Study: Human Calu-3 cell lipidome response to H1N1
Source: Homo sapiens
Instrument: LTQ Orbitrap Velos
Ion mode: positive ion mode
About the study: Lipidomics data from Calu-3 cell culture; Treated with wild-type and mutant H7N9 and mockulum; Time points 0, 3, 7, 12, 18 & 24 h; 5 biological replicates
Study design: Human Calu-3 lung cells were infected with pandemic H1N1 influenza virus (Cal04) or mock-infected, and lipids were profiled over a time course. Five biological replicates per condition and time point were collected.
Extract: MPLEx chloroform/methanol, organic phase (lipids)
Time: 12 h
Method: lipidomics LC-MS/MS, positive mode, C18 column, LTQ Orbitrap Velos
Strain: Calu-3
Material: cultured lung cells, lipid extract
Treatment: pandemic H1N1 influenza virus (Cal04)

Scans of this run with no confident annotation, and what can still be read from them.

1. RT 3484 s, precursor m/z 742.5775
683.5403 100 C40H76O6P+ (C2H5NO lost)
184.0289 24 C8H9O3P+•
559.5524 20
404.3059 13
725.6042 11
460.3695 10
723.9258 10
535.5565 9
655.9557 5
293.1476 5
211.2244 4
Interpretation: Tentatively the lipid PC O-34:3 (C42H80NO7P, [M+H]+). This scan alone may not settle the call.

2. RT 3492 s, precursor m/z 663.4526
607.3915 100 C38H56O4P+ (C4H8 lost)
644.4996 14
495.3017 13 C31H44O3P+ (C11H20O lost)
551.3892 11
234.2580 8
579.5033 8
265.2641 7
588.7503 5
381.9992 5
Interpretation: [M+H]+ of C42H63O4P, probably Tris(2,4-di-tert-butylphenyl)phosphate, CC(C)(C)c1ccc(OP(=O)(Oc2ccc(C(C)(C)C)cc2C(C)(C)C)Oc2ccc(C(C)(C)C)cc2C(C)(C)C)c(C(C)(C)C)c1. This scan alone may not settle the call.
Ranked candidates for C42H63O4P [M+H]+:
- 0.74 Tris(2,4-di-tert-butylphenyl)phosphate, CC(C)(C)c1ccc(OP(=O)(Oc2ccc(C(C)(C)C)cc2C(C)(C)C)Oc2ccc(C(C)(C)C)cc2C(C)(C)C)c(C(C)(C)C)c1
- 0.04 tris(3,5-ditert-butylphenyl) phosphate, CC(C)(C)c1cc(OP(=O)(Oc2cc(C(C)(C)C)cc(C(C)(C)C)c2)Oc2cc(C(C)(C)C)cc(C(C)(C)C)c2)cc(C(C)(C)C)c1
- 0.22 not listed

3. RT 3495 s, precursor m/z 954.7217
264.2686 100 C18H34N+
282.2791 14 C18H36NO+
252.2688 14 C17H34N+
614.6235 7 C42H80NO+
630.6182 6 C42H80NO2+
Interpretation: Tentatively the lipid Hex2Cer 42:2;O2 (C54H101NO13, [M+H-H2O]+).

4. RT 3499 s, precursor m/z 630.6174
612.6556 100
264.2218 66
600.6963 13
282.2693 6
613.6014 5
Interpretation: Composition C42H80NO2+; not identified further. This scan alone may not settle the call. Much of the strong signal is not assigned to this ion.

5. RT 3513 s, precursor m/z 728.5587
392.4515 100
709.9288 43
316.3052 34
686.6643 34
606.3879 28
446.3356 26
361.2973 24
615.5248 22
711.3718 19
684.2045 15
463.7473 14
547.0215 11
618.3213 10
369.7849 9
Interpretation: Composition C41H79NO7P+; not identified further. This scan alone may not settle the call.

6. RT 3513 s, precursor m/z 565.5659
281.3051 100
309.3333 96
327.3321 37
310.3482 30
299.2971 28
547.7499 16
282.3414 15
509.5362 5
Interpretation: Composition C36H73N2O2+; not identified further. This scan alone may not settle the call.

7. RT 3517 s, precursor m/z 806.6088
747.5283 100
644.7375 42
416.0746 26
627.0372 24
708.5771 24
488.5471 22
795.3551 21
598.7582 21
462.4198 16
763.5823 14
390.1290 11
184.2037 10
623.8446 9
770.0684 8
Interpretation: Ion formula probably C47H85NO7P+. This scan alone may not settle the call.

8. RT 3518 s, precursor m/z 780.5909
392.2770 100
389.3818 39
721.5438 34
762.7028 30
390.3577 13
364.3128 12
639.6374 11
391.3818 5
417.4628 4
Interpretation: Ion formula probably C45H83NO7P+.

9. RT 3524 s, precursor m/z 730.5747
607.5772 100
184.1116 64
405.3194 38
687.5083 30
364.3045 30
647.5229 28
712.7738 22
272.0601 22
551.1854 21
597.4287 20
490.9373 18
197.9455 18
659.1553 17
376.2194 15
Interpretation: Composition C41H81NO7P+; not identified further. This scan alone may not settle the call.

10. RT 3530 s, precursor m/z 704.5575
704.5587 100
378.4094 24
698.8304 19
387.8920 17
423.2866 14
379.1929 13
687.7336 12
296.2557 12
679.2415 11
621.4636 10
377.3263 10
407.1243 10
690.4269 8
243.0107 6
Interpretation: Composition C39H79NO7P+; not identified further. This scan alone may not settle the call.

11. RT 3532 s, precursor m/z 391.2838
149.0231 100 C8H5O3+
294.3153 54
293.3032 12
95.0856 7 C7H11+
167.0336 6 C8H7O4+
121.1010 5 C9H13+
93.0699 4 C7H9+
107.0858 4 C8H11+
Interpretation: C24H39O4+; most likely C24H38O4 as [M+H]+. No structure assigned. Likely class: Benzene and substituted derivatives.

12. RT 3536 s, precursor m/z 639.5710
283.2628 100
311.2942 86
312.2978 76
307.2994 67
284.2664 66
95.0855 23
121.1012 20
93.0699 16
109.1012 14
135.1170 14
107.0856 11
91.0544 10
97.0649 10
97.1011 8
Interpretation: Small ions: 135.1170 C10H15+, 121.1012 C9H13+, 109.1012 C8H13+, 107.0856 C8H11+, 97.1011 C7H13+, 97.0649 C6H9O+, 95.0855 C7H11+, 93.0699 C7H9+, 91.0544 C7H7+.

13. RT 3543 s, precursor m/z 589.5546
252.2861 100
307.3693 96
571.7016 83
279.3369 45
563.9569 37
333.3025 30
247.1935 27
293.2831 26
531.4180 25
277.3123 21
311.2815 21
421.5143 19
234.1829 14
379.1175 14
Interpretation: Composition C39H73O3+; not identified further. This scan alone may not settle the call. Much of the strong signal is not assigned to this ion.

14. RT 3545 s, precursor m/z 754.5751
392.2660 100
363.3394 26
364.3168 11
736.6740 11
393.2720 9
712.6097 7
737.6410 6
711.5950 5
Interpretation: Composition C43H81NO7P+; not identified further. This scan alone may not settle the call.

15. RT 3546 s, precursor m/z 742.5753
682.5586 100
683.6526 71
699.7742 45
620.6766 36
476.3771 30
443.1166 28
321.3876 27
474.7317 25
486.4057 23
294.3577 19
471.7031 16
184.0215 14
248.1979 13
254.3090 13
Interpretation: Ion formula probably C42H81NO7P+.

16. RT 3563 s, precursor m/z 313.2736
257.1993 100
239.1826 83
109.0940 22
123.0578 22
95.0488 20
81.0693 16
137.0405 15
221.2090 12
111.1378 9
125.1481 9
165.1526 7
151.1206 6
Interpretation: Composition C19H37O3+; not identified further. This scan alone may not settle the call. Much of the strong signal is not assigned to this ion.

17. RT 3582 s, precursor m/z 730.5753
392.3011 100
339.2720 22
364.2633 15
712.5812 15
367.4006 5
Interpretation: Ion formula probably C41H81NO7P+.

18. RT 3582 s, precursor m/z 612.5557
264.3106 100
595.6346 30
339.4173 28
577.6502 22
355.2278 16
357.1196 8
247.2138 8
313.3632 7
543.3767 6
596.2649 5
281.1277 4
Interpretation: Ion formula probably C37H74NO5+. This scan alone may not settle the call. Much of the strong signal is not assigned to this ion.

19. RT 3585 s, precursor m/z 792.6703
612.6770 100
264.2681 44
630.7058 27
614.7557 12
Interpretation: Ion formula probably C48H90NO7+.

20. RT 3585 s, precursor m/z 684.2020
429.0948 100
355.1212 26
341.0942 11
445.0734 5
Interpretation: Reads as siloxane background ion. This scan alone may not settle the call.

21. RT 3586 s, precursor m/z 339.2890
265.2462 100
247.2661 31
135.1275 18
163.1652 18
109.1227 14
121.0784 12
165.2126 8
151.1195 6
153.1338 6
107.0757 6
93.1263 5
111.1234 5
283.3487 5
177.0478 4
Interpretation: Ion formula probably C21H39O3+. This scan alone may not settle the call. Much of the strong signal is not assigned to this ion.

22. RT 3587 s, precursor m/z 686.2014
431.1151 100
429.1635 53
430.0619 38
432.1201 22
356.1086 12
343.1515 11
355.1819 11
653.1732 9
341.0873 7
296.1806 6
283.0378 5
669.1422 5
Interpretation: Reads as siloxane background ion. This scan alone may not settle the call.

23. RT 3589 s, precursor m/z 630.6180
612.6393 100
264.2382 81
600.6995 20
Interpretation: Composition C42H80NO2+; not identified further. This scan alone may not settle the call. Much of the strong signal is not assigned to this ion.

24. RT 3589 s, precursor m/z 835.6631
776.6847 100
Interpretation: Composition C47H93N2NaO6P+; not identified further. This scan alone may not settle the call.

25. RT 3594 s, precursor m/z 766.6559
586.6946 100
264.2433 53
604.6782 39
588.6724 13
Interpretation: Composition C46H88NO7+; not identified further. This scan alone may not settle the call. Much of the strong signal is not assigned to this ion.

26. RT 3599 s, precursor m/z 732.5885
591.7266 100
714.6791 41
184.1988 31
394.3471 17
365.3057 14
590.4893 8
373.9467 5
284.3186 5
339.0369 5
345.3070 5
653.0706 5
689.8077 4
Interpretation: Ion formula probably C41H83NO7P+. This scan alone may not settle the call. Much of the strong signal is not assigned to this ion.

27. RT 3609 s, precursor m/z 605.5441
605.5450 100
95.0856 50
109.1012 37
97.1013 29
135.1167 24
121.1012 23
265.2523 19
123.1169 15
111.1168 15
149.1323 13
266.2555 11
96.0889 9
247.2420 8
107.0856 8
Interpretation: Small ions: 149.1323 C11H17+, 135.1167 C10H15+, 123.1169 C9H15+, 121.1012 C9H13+, 111.1168 C8H15+, 109.1012 C8H13+, 107.0856 C8H11+, 97.1013 C7H13+, 95.0856 C7H11+.

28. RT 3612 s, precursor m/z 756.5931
364.2845 100 C22H38NO3+
393.3783 39
392.3317 34 C28H42N+
390.3355 30 C25H44NO2+
738.6641 27
418.3618 13
365.3354 10
367.3712 7
420.3495 7 C26H46NO3+
Interpretation: Ion formula probably C43H83NO7P+. This scan alone may not settle the call.

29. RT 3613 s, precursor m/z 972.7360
630.6904 100 C44H88N+
648.6682 86 C43H86NO2+
810.7330 40
632.6957 10
618.6748 9
792.7174 7
264.2343 5
Interpretation: C54H102NO13+; most likely C54H101NO13 as [M+H]+. No structure assigned. Likely class: Sphingolipids. This scan alone may not settle the call.
